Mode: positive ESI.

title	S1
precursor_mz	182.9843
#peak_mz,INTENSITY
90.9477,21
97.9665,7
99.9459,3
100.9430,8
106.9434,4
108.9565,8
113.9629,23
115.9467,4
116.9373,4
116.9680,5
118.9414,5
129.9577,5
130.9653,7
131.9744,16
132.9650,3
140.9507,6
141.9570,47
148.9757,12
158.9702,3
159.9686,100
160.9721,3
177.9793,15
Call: Likely inorganic or metal-containing ion. It comes off at 10.3 min.

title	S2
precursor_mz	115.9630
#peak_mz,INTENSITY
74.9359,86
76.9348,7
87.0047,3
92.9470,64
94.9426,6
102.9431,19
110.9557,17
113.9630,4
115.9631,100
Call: Likely inorganic or metal-containing ion. It comes off at 10.0 min.

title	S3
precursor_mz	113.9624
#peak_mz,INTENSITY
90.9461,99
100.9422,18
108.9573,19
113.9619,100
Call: Likely inorganic or metal-containing ion. This scan alone may not settle the call. It comes off at 10.1 min.

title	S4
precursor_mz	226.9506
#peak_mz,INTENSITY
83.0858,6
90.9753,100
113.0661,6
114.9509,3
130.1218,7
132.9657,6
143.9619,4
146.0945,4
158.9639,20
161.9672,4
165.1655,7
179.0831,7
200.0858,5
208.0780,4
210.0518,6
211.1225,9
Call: Reads as salt cluster ion (C3H3O6Na4+). This scan alone may not settle the call. It comes off at 10.0 min.

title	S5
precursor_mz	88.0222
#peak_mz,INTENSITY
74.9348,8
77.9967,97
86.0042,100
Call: Ion formula probably C3H6NS+. This scan alone may not settle the call. It comes off at 10.1 min.

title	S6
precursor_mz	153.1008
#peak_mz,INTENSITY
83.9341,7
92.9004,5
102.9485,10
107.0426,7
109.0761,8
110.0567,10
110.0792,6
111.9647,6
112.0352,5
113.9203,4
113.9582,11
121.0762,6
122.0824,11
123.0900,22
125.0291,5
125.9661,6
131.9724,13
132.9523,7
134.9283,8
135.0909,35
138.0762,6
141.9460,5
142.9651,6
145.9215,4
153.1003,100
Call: Ion formula C8H13N2O+; adduct and structure open. This scan alone may not settle the call. It comes off at 10.3 min.

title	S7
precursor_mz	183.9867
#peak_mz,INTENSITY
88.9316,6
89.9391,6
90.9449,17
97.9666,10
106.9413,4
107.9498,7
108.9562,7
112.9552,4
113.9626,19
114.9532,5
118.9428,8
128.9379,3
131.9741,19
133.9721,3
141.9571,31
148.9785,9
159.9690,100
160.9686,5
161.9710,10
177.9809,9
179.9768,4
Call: Likely inorganic or metal-containing ion. It comes off at 10.3 min.

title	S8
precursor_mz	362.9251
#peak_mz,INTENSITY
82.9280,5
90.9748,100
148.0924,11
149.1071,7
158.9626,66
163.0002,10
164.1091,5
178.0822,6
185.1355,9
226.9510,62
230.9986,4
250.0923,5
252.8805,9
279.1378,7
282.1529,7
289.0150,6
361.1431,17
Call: Likely inorganic or metal-containing ion. It comes off at 10.0 min.

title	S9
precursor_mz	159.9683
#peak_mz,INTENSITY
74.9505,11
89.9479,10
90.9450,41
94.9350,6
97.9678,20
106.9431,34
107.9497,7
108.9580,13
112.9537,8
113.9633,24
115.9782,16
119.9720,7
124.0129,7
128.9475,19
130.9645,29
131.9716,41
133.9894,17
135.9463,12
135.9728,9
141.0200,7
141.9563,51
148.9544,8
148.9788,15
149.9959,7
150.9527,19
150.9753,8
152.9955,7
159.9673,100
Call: Likely inorganic or metal-containing ion. This scan alone may not settle the call. It comes off at 10.1 min.

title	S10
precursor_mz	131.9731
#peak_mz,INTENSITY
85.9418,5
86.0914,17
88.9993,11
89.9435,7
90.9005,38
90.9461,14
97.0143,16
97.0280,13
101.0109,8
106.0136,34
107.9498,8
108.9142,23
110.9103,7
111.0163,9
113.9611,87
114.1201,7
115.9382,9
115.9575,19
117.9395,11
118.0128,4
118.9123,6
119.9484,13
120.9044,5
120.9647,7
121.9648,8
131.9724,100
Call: Likely inorganic or metal-containing ion. This scan alone may not settle the call. It comes off at 10.1 min.

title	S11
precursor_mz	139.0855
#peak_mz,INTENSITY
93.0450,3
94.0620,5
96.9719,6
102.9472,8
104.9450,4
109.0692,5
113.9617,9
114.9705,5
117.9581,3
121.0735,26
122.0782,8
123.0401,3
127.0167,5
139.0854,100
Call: Ion formula probably C7H11N2O+. This scan alone may not settle the call. It comes off at 10.3 min.

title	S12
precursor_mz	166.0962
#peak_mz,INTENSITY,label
80.9472,6,
83.0592,8,C4H7N2+ (C4H5NO lost)
108.9025,7,
109.0720,5,
110.0982,6,
120.0786,16,
122.0875,8,
123.8699,3,
124.0850,73,C6H10N3+ (C2H2O lost)
125.0712,4,C6H9N2O+ (C2H3N lost)
125.0893,11,
126.0552,5,
126.0727,5,
126.9994,5,
139.1225,6,
147.0948,6,
150.0526,5,
166.0970,100,precursor
Call: Ion C8H12N3O+, likely [M+H]+ of C8H11N3O; structure open. This scan alone may not settle the call. It comes off at 9.9 min.

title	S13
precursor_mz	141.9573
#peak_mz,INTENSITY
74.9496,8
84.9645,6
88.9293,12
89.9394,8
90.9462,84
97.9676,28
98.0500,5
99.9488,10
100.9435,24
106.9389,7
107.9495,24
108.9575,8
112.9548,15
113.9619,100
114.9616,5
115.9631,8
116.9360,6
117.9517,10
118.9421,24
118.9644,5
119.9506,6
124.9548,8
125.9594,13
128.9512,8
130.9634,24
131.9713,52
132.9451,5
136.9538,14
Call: Likely inorganic or metal-containing ion. It comes off at 10.1 min.

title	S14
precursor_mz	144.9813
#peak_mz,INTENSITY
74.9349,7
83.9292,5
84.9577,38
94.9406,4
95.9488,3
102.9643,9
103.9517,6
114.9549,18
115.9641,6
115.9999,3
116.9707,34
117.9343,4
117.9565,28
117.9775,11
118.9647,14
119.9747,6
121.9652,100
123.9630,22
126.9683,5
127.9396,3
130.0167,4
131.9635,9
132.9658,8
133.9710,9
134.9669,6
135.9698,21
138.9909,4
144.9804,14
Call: Likely inorganic or metal-containing ion. It comes off at 10.0 min.

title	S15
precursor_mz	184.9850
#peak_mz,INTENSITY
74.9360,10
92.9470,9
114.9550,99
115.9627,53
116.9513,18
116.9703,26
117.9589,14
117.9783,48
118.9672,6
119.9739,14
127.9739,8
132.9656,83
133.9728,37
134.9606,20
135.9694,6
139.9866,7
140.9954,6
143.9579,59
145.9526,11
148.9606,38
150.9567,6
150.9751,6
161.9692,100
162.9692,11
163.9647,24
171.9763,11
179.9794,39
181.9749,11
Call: Likely inorganic or metal-containing ion. It comes off at 10.0 min.

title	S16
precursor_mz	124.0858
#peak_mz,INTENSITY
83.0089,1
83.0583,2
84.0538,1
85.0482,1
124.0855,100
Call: Ion formula C6H10N3+; adduct and structure open. This scan alone may not settle the call. It comes off at 10.0 min.

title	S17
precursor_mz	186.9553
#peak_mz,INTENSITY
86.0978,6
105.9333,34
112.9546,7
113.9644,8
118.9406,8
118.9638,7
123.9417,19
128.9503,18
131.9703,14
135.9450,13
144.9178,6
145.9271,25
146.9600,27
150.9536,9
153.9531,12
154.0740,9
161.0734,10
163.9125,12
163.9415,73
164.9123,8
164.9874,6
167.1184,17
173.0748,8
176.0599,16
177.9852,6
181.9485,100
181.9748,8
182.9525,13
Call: Likely inorganic or metal-containing ion. This scan alone may not settle the call. It comes off at 10.3 min.

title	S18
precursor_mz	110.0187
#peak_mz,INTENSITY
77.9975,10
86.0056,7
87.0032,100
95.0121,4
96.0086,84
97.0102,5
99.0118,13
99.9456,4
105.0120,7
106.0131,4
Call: Reads as magnesium adduct ion (MgC2H7O2Na+). It comes off at 10.3 min.

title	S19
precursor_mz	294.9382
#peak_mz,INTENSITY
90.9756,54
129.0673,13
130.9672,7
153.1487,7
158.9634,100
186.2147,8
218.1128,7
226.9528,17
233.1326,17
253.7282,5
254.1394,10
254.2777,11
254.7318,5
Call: Reads as salt cluster ion (C4O4F6Na3+). It comes off at 9.9 min.

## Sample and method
Instrument: maXis 4G
Run type: blank
Title: AMG Bloom Attack
Keywords: bacteria, cultures, bloom
Repository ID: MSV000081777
